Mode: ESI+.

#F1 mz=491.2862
dominant: 86.096 [C5H12N+],235.144 [C13H19N2O2+]
major: 116.071 [C5H10NO2+],136.076 [C8H10NO+],263.139 [C14H19N2O3+]
minor: 70.065 [C4H8N+],72.081 [C4H10N+],229.155 [C11H21N2O3+],236.147
trace: 120.081 [C8H10N+]
Tentative composition C25H39N4O6+. The call may need more than this one scan. Elutes at 3.3 min.
Possible structures for C25H38N4O6 [M+H]+ (probability): tyrosyl-l-valyl-l-prolyl-l-leucine, CC(C)CC(NC(=O)C1CCCN1C(=O)C(NC(=O)C(N)Cc1ccc(O)cc1)C(C)C)C(=O)O, p=0.24; CCC(C)C(NC(=O)C1CCCN1C(=O)C(NC(=O)C(N)Cc1ccc(O)cc1)C(C)C)C(=O)O (in silico), p=0.03; other, p=0.73

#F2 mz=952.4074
dominant: 120.081 [C8H10N+],177.102 [C10H13N2O+],205.097,217.118 [C9H17N2O4+]
major: 70.065 [C4H8N+],104.053 [C4H10NS+],300.101,304.096,334.139,415.126
Tentative composition C41H62N9O15S+. Elutes at 3.4 min.

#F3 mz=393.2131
dominant: 86.096 [C5H12N+],114.091 [C6H12NO+],200.139 [C9H18N3O2+]
minor: 72.081 [C4H10N+],141.102 [C7H13N2O+],155.118 [C8H15N2O+],166.086 [C9H12NO2+],183.113 [C9H15N2O2+],273.181 [C13H25N2O4+],309.181 [C16H25N2O4+ (loss of C3H4N2O)]
[M+H]+ of C19H28N4O5; a weak lead is Asn-Leu-Phe, CC(C)CC(NC(=O)C(N)CC(N)=O)C(=O)NC(Cc1ccccc1)C(=O)O or something close to it. Likely class: Polypeptides. Elutes at 3.4 min.
Possible structures for C19H28N4O5 [M+H]+ (probability): Asn-Ile-Phe, CCC(C)C(NC(=O)C(N)CC(N)=O)C(=O)NC(Cc1ccccc1)C(=O)O, p=0.06; Asn-Leu-Phe, CC(C)CC(NC(=O)C(N)CC(N)=O)C(=O)NC(Cc1ccccc1)C(=O)O, p=0.05; other, p=0.89

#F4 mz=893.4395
dominant: 86.096 [C5H12N+],272.160 [C12H22N3O4+]
major: 104.053,159.077 [C6H11N2O3+],189.123 [C8H17N2O3+],359.137,371.192,416.160 [C24H22N3O4+],574.228
minor: 285.119 [C11H17N4O5+]
[2M+H]+ of C22H30N4O6; a weak lead is CCC(C)C(NC(=O)C(N)CCC(=O)O)C(=O)NC(Cc1c[nH]c2ccccc12)C(=O)O or something close to it. Likely class: Polypeptides. This ion alone may not settle the call. Elutes at 3.4 min.

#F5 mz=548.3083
dominant: 70.065 [C4H8N+],263.139 [C14H19N2O3+]
major: 157.097 [C7H13N2O2+],185.092 [C8H13N2O3+]
minor: 72.081 [C4H10N+],86.096 [C5H12N+],120.081 [C8H10N+],171.149 [C9H19N2O+],199.144 [C10H19N2O2+],350.171 [C17H24N3O5+]
Ion C27H42N5O7+, likely [M+H]+ of C27H41N5O7; structure open. Elutes at 3.4 min.
Possible structures for C27H41N5O7 [M+H]+ (probability): CCC(NC(=O)C(N)CC(C)C)C(=O)NC(CO)C(=O)N1CCCC1C(=O)NC(Cc1ccccc1)C(=O)O (in silico), p=0.13; other, p=0.87

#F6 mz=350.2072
dominant: 86.096 [C5H12N+],157.134 [C8H17N2O+]
minor: 120.081 [C8H10N+],166.086 [C9H12NO2+],185.128 [C9H17N2O2+]
trace: 70.065,87.100,136.076,158.137,279.171
[M+H]+ of C18H27N3O4; probably Ile-Ala-Phe, CCC(C)C(N)C(=O)NC(C)C(=O)NC(Cc1ccccc1)C(=O)O or a near isomer. Elutes at 3.4 min.
Possible structures for C18H27N3O4 [M+H]+ (probability): Ile-Ala-Phe, CCC(C)C(N)C(=O)NC(C)C(=O)NC(Cc1ccccc1)C(=O)O, p=0.71; Leu-Ala-Phe, CC(C)CC(N)C(=O)NC(C)C(=O)NC(Cc1ccccc1)C(=O)O, p=0.06; other, p=0.23

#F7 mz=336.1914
dominant: 120.081 [C8H10N+]
minor: 86.096 [C5H12N+],132.102 [C6H14NO2+],143.118 [C7H15N2O+],177.102 [C10H13N2O+],189.123 [C8H17N2O3+],205.097 [C11H13N2O2+]
trace: 121.084,132.081,171.113
[M+H]+ of C17H25N3O4; a weak lead is Gly-Leu-Phe, CC(C)CC(NC(=O)CN)C(=O)NC(Cc1ccccc1)C(=O)O or something close to it. Elutes at 3.4 min.
Possible structures for C17H25N3O4 [M+H]+ (probability): Gly-Leu-Phe, CC(C)CC(NC(=O)CN)C(=O)NC(Cc1ccccc1)C(=O)O, p=0.29; Gly-Phe-Leu, CC(C)CC(NC(=O)C(Cc1ccccc1)NC(=O)CN)C(=O)O, p=0.05; Gly-Phe-Ile, CCC(C)C(NC(=O)C(Cc1ccccc1)NC(=O)CN)C(=O)O, p=0.05; Gly-Ile-Phe, CCC(C)C(NC(=O)CN)C(=O)NC(Cc1ccccc1)C(=O)O, p=0.05; other, p=0.56

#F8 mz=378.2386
dominant: 86.096 [C5H12N+],120.081 [C8H10N+]
major: 233.165 [C14H21N2O+]
minor: 265.154 [C14H21N2O3+]
trace: 70.065,72.081,118.086,121.084,219.149,261.159
[M+H]+ of C20H31N3O4; a weak lead is Ile-Phe-Val, CCC(C)C(N)C(=O)NC(Cc1ccccc1)C(=O)NC(C(=O)O)C(C)C or something close to it. Elutes at 3.4 min.
Possible structures for C20H31N3O4 [M+H]+ (probability): Ile-Phe-Val, CCC(C)C(N)C(=O)NC(Cc1ccccc1)C(=O)NC(C(=O)O)C(C)C, p=0.56; other, p=0.44

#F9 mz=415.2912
dominant: 86.096 [C5H12N+]
minor: 72.081 [C4H10N+],143.118 [C7H15N2O+],171.113 [C8H15N2O2+],245.186 [C12H25N2O3+]
trace: 70.065 [C4H8N+],157.134 [C8H17N2O+],185.128,185.165,374.138
[M+H]+ of C20H38N4O5; a weak lead is CC(C)CC(NC(=O)C(CC(C)C)NC(=O)C(NC(=O)C(C)N)C(C)C)C(=O)O or something close to it. Likely class: Polypeptides. Elutes at 3.5 min.

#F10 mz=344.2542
dominant: 86.096 [C5H12N+],185.165 [C10H21N2O+]
major: 72.081 [C4H10N+]
minor: 213.160 [C11H21N2O2+],231.170 [C11H23N2O3+]
trace: 55.055,70.065,87.100,132.102,186.168
[M+H]+ of C17H33N3O4; a weak lead is Val-Leu-Ile, CCC(C)C(NC(=O)C(CC(C)C)NC(=O)C(N)C(C)C)C(=O)O or something close to it. Elutes at 3.5 min.
Possible structures for C17H33N3O4 [M+H]+ (probability): Val-Ile-Ile, CCC(C)C(NC(=O)C(NC(=O)C(N)C(C)C)C(C)CC)C(=O)O, p=0.06; Val-Ile-Leu, CCC(C)C(NC(=O)C(N)C(C)C)C(=O)NC(CC(C)C)C(=O)O, p=0.04; Val-Leu-Ile, CCC(C)C(NC(=O)C(CC(C)C)NC(=O)C(N)C(C)C)C(=O)O, p=0.03; other, p=0.87

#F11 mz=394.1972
dominant: 120.081 [C8H10N+],201.123 [C9H17N2O3+]
major: 86.096 [C5H12N+]
minor: 70.065 [C4H8N+],132.102 [C6H14NO2+],166.086 [C9H12NO2+],183.113 [C9H15N2O2+],217.097 [C12H13N2O2+],235.108 [C12H15N2O3+],247.131
Ion C19H28N3O6+, likely [M+H]+ of C19H27N3O6; structure open. Elutes at 3.5 min.
Possible structures for C19H27N3O6 [M+H]+ (probability): Phe-Asp-Ile, CCC(C)C(NC(=O)C(CC(=O)O)NC(=O)C(N)Cc1ccccc1)C(=O)O, p=0.19; Phe-Asp-Leu, CC(C)CC(NC(=O)C(CC(=O)O)NC(=O)C(N)Cc1ccccc1)C(=O)O, p=0.13; other, p=0.68

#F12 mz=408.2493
dominant: 86.096 [C5H12N+],136.076 [C8H10NO+]
major: 249.160 [C14H21N2O2+]
minor: 120.081 [C8H10N+]
trace: 132.102,137.079,245.186 [C12H25N2O3+],249.124,250.163,277.155
[M+H]+ of C21H33N3O5; a weak lead is Tyr-Leu-Ile, CCC(C)C(NC(=O)C(CC(C)C)NC(=O)C(N)Cc1ccc(O)cc1)C(=O)O or something close to it. Elutes at 3.5 min.
Possible structures for C21H33N3O5 [M+H]+ (probability): Tyr-Leu-Leu, CC(C)CC(NC(=O)C(CC(C)C)NC(=O)C(N)Cc1ccc(O)cc1)C(=O)O, p=0.04; Tyr-Leu-Ile, CCC(C)C(NC(=O)C(CC(C)C)NC(=O)C(N)Cc1ccc(O)cc1)C(=O)O, p=0.04; Neurotensin 11-13, CCC(C)C(NC(=O)C(N)Cc1ccc(O)cc1)C(=O)NC(CC(C)C)C(=O)O, p=0.03; Leu-Tyr-Ile, CCC(C)C(NC(=O)C(Cc1ccc(O)cc1)NC(=O)C(N)CC(C)C)C(=O)O, p=0.03; other, p=0.86

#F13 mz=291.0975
dominant: 130.065 [C9H8N+],159.092 [C10H11N2+],188.071 [C11H10NO2+],227.081 [C13H11N2O2+ (loss of CH2O2 + H2O)],245.092 [C13H13N2O3+ (loss of CH2O2)]
major: 185.071 [C11H9N2O+],201.102 [C12H13N2O+ (loss of C2H2O4)]
minor: 170.060 [C11H8NO+],184.076 [C12H10NO+],200.071 [C12H10NO2+ (loss of C2H5NO3)]
[M+H]+ of C14H14N2O5; best candidate, uncertain: Malonyltryptophan, O=C(O)CC(=O)NC(Cc1c[nH]c2ccccc12)C(=O)O. Likely class: Carboxylic acids and derivatives. Elutes at 3.5 min.
Possible structures for C14H14N2O5 [M+H]+ (probability): Malonyltryptophan, O=C(O)CC(=O)NC(Cc1c[nH]c2ccccc12)C(=O)O, p=0.68; other, p=0.32

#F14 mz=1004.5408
dominant: 229.155 [C11H21N2O3+],271.140 [C11H19N4O4+]
major: 72.081 [C4H10N+],86.096 [C5H12N+],172.072 [C6H10N3O3+],187.144 [C9H19N2O2+],215.139 [C10H19N2O3+],285.155 [C12H21N4O4+],386.203
minor: 70.065 [C4H8N+]
Ion C46H74N11O14+, likely [M+H]+ of C46H73N11O14; structure open. Elutes at 3.5 min.

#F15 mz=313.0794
dominant: 70.065 [C4H8N+],181.073 [C10H10N2Na+],269.090 [C13H14N2NaO3+ (loss of CO2)]
major: 86.096,227.079 [C11H12N2NaO2+ (loss of C3H2O3)]
minor: 72.081 [C4H10N+],120.081 [C8H10N+],127.000 [C3H4NaO4+],215.139,313.079 [C14H14N2NaO5+ precursor]
[M+Na]+ of C14H14N2O5; best candidate, uncertain: Malonyltryptophan, O=C(O)CC(=O)NC(Cc1c[nH]c2ccccc12)C(=O)O. Likely class: Carboxylic acids and derivatives. This ion alone may not settle the call. Elutes at 3.5 min.

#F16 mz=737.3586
dominant: 507.269,650.327 [C31H45N7NaO7+ (loss of C3H5NO2)],737.359 [C34H50N8NaO9+ precursor]
major: 675.359 [C33H48N8NaO6+ (loss of CH2O3)]
minor: 408.201,440.251,535.263,553.275,719.345,720.335 [C34H47N7NaO9+ (loss of NH3)]
Ion C34H50N8NaO9+, likely [M+Na]+ of C34H50N8O9; structure open. Likely class: Polypeptides. This ion alone may not settle the call. Elutes at 3.6 min.

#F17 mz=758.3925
dominant: 213.087 [C9H13N2O4+]
major: 70.065 [C4H8N+],86.096 [C5H12N+],326.171 [C15H24N3O5+]
minor: 185.092 [C8H13N2O3+],229.118 [C10H17N2O4+],231.170 [C11H23N2O3+],298.140 [C13H20N3O5+],298.176 [C14H24N3O4+],443.250
Ion C33H56N7O13+, likely [M+H]+ of C33H55N7O13; structure open. Elutes at 3.6 min.

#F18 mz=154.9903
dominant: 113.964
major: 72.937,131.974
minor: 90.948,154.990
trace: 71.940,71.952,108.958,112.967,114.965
Likely inorganic or metal-containing ion. Elutes at 3.6 min.

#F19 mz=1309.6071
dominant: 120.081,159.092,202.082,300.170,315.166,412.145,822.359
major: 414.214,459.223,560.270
By mass alone: 159.092 C10H11N2+, 120.081 C8H10N+. Elutes at 3.6 min.

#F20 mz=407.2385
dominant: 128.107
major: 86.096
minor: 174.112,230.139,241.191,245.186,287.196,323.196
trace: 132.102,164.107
Candidate ion formulas, none certain: C18H35N2O8+, score 0.72. Assuming C18H35N2O8+: fragment formulas: 323.196 C17H27N2O4+, 287.196 C14H27N2O4+, 245.186 C12H25N2O3+, 241.191 C13H25N2O2+, 230.139 C11H20NO4+, 174.112 C8H16NO3+, 132.102 C6H14NO2+, 128.107 C7H14NO+, 86.096 C5H12N+. Elutes at 3.6 min.

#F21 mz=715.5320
dominant: 86.096 [C5H12N+],199.180 [C11H23N2O+]
major: 70.065 [C4H8N+],147.044 [C9H7O2+],227.175 [C12H23N2O2+]
minor: 120.081 [C8H10N+],148.048,151.039 [C8H7O3+],159.092 [C10H11N2+],414.213 [C20H32NO8+]
Tentative composition C36H71N6O8+. Elutes at 3.6 min.

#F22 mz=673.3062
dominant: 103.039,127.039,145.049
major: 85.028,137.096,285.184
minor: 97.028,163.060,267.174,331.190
By mass alone: 163.060 C6H11O5+, 145.049 C6H9O4+, 137.096 C9H13O+, 127.039 C6H7O3+, 103.039 C4H7O3+, 97.028 C5H5O2+, 85.028 C4H5O2+. Elutes at 3.6 min.

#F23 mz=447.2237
dominant: 159.092 [C10H11N2+],170.060 [C11H8NO+],216.102 [C13H14NO2+]
major: 86.096 [C5H12N+],130.065 [C9H8N+]
minor: 132.081 [C9H10N+],225.102 [C14H13N2O+],243.134 [C11H19N2O4+],271.107 [C15H15N2O3+],299.102 [C16H15N2O4+]
Ion C22H31N4O6+, likely [M+H]+ of C22H30N4O6; structure open. Elutes at 3.6 min.
Possible structures for C22H30N4O6 [M+H]+ (probability): CC(C)CC(NC(=O)C(CCC(=O)O)NC(=O)C(N)Cc1c[nH]c2ccccc12)C(=O)O, p=0.13; CCC(C)C(NC(=O)C(CCC(=O)O)NC(=O)C(N)Cc1c[nH]c2ccccc12)C(=O)O, p=0.07; other, p=0.80

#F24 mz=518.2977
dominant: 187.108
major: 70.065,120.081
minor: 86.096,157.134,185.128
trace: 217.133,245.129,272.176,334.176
By mass alone: 157.134 C8H17N2O+, 120.081 C8H10N+, 86.096 C5H12N+, 70.065 C4H8N+. Candidate ion formulas, none certain: C26H40N5O6+, score 0.21. Elutes at 3.7 min.

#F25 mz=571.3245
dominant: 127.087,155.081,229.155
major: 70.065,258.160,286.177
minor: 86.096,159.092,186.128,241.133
By mass alone: 159.092 C10H11N2+, 155.081 C7H11N2O2+, 127.087 C6H11N2O+, 86.096 C5H12N+, 70.065 C4H8N+. Elutes at 3.7 min.

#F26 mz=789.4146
dominant: 70.065 [C4H8N+],141.102 [C7H13N2O+],169.097 [C8H13N2O2+],360.155 [C18H22N3O5+]
major: 86.096 [C5H12N+],120.081 [C8H10N+],217.133 [C13H17N2O+],245.128 [C14H17N2O2+],417.176,573.303
Tentative composition C37H57N8O11+. Elutes at 3.7 min.

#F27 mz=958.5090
dominant: 213.087 [C9H13N2O4+]
major: 86.096 [C5H12N+],173.128 [C8H17N2O2+],201.123 [C9H17N2O3+],326.171 [C15H24N3O5+],385.171
minor: 70.065 [C4H8N+],231.170 [C11H23N2O3+],316.150 [C13H22N3O6+],443.250
Tentative composition C42H72N9O16+. Elutes at 3.8 min.

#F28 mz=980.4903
dominant: 665.348,980.490 [C42H71N9NaO16+ precursor]
major: 566.281,750.326,881.422 [C37H62N8NaO15+ (loss of C5H9NO)]
minor: 435.185,453.195,652.322,678.344,768.335
Tentative composition C42H71N9NaO16+. Elutes at 3.8 min.

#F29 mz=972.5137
dominant: 86.096 [C5H12N+],159.092 [C10H11N2+],215.139 [C10H19N2O3+],246.108 [C9H16N3O5+],301.129
major: 228.098 [C9H14N3O4+],228.134 [C10H18N3O3+],273.135 [C14H17N4O2+],400.197,456.210
Tentative composition C45H70N11O13+. Elutes at 3.8 min.

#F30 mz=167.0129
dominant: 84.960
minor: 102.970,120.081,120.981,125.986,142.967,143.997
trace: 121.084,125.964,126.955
Probably not a sample metabolite as such: calcium adduct ion, CaC5H7N2O2+. Elutes at 3.8 min.

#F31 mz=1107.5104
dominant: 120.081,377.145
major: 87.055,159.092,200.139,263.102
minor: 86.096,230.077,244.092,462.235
By mass alone: 159.092 C10H11N2+, 120.081 C8H10N+, 87.055 C3H7N2O+, 86.096 C5H12N+. Elutes at 3.8 min.

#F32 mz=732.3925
dominant: 70.065 [C4H8N+],141.102 [C7H13N2O+],169.097 [C8H13N2O2+]
major: 86.096 [C5H12N+],120.081 [C8H10N+],217.134 [C13H17N2O+],245.129 [C14H17N2O2+],360.155 [C18H22N3O5+],417.176
minor: 573.303 [C28H41N6O7+]
[M+H]+ of C35H53N7O10; a weak lead is CCC(C)C(NC(=O)CNC(=O)C(CC(=O)O)NC(=O)C(Cc1ccccc1)NC(=O)C1CCCN1C(=O)C(C)N)C(=O)NC(CC(C)C)C(=O)O or something close to it. Elutes at 3.9 min.
Possible structures for C35H53N7O10 [M+H]+ (probability): CCC(C)C(NC(=O)CNC(=O)C(CC(=O)O)NC(=O)C(Cc1ccccc1)NC(=O)C1CCCN1C(=O)C(C)N)C(=O)NC(CC(C)C)C(=O)O, p=0.23; other, p=0.77

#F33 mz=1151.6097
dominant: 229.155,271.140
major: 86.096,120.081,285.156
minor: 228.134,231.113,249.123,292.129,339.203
By mass alone: 120.081 C8H10N+, 86.096 C5H12N+. Elutes at 3.9 min.

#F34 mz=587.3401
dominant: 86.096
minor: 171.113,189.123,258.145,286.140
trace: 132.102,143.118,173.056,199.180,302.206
Candidate ion formulas, none certain: C26H47N6O9+, score 0.72. If right, neutral C26H46N6O9, [M+H]+. Assuming C26H47N6O9+: peaks explained: 286.140 C12H20N3O5+, 258.145 C11H20N3O4+, 189.123 C8H17N2O3+, 171.113 C8H15N2O2+, 132.102 C6H14NO2+, 86.096 C5H12N+. Elutes at 3.9 min.

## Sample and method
Species named by the depositors: Mammalia
Instrument: Q Exactive
Sample metadata: material: in vitro digested food; method: LC-MS/MS, Q Exactive, DDA; extract: 50% methanol
Title: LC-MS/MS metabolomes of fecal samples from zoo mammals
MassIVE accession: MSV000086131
